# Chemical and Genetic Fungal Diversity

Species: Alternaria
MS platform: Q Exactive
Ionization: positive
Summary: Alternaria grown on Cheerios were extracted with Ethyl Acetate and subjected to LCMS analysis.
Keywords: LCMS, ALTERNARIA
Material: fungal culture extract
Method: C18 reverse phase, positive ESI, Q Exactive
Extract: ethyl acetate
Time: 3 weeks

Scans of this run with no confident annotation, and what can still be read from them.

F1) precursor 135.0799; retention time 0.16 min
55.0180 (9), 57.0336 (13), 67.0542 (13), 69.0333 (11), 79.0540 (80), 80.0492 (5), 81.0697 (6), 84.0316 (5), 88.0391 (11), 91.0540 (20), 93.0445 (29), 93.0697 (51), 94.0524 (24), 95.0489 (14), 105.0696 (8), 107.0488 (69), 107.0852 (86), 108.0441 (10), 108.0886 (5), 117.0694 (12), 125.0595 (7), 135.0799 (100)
Composition C9H11O+; not identified further. A better scan would help confirm this. Confidence 0.98.
Annotated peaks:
135.0799: precursor
117.0694: C9H9+ loss of H2O
107.0852: C8H11+ loss of CO
107.0488: C7H7O+ loss of C2H4
105.0696: C8H9+ loss of CH2O
95.0489: C6H7O+ loss of C3H4
93.0697: C7H9+ loss of C2H2O
91.0540: C7H7+ loss of C2H4O
81.0697: C6H9+ loss of C3H2O
79.0540: C6H7+ loss of C3H4O
69.0333: C4H5O+ loss of C5H6
67.0542: C5H7+ loss of C4H4O
57.0336: C3H5O+ loss of C6H6
55.0180: C3H3O+ loss of C6H8

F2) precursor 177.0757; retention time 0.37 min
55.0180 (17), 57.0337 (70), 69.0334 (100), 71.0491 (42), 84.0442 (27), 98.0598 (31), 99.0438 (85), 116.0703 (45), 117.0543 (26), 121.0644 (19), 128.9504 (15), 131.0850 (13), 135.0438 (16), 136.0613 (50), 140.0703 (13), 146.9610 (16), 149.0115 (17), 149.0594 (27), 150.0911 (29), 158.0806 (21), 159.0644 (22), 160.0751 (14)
C7H13O5+; most likely C7H12O5 as [M+H]+. No structure assigned.

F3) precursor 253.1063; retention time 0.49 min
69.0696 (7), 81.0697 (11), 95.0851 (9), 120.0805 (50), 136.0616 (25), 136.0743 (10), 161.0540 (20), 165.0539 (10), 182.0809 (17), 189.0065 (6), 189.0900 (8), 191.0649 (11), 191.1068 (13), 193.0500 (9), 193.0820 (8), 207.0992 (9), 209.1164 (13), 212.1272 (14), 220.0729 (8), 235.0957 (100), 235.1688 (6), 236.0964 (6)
Losses from the precursor: H2O to 235.0957, CO2 to 209.1164. Fragments with one fitting formula: 120.0805 C8H10N+, 95.0851 C7H11+, 81.0697 C6H9+, 69.0696 C5H9+. Commonly read as 120.0805 (phenylalanine immonium), though other structures fit.

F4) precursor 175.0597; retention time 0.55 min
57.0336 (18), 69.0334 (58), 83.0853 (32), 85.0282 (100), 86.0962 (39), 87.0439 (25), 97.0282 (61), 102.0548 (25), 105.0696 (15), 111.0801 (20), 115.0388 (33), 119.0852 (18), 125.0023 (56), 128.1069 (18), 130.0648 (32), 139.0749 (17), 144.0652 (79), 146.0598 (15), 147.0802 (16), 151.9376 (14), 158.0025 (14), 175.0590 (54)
Losses from the precursor: C2H4O2 to 115.0388. Fragments with one fitting formula: 115.0388 C5H7O3+, 105.0696 C8H9+, 102.0548 C4H8NO2+, 97.0282 C5H5O2+, 87.0439 C4H7O2+, 85.0282 C4H5O2+, 69.0334 C4H5O+, 57.0336 C3H5O+.

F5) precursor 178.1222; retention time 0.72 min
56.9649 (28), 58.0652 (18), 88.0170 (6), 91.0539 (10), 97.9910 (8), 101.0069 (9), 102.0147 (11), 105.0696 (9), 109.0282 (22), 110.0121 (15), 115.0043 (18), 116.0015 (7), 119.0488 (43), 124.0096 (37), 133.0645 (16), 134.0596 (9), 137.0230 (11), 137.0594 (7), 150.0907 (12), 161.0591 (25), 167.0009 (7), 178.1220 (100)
Tentative composition C11H16NO+.

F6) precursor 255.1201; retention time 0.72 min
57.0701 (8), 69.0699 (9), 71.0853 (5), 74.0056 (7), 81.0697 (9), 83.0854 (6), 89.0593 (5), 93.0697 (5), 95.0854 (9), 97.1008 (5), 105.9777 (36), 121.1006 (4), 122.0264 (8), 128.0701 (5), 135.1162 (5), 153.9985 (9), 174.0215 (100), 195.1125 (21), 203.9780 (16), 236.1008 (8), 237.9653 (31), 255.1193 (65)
Tentative composition C11H20NaO5+. The call may need more than this one scan. Much of the strong signal is not assigned to this ion.

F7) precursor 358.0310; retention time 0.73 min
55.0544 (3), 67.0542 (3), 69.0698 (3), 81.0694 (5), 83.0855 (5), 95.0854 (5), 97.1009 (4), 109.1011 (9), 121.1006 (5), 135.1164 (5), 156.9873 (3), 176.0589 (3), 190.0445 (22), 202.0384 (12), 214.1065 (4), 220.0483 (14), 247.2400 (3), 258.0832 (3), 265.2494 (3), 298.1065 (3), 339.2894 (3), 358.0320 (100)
Fragments with one fitting formula: 135.1164 C10H15+, 109.1011 C8H13+, 97.1009 C7H13+, 95.0854 C7H11+, 83.0855 C6H11+, 81.0694 C6H9+, 69.0698 C5H9+, 67.0542 C5H7+, 55.0544 C4H7+.

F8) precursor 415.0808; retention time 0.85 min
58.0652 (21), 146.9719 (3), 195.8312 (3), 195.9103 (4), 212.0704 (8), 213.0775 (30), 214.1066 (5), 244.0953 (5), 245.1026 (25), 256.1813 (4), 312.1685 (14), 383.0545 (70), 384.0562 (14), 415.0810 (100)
Losses from the precursor: CH4O to 383.0545. Fragments with one fitting formula: 58.0652 C3H8N+.
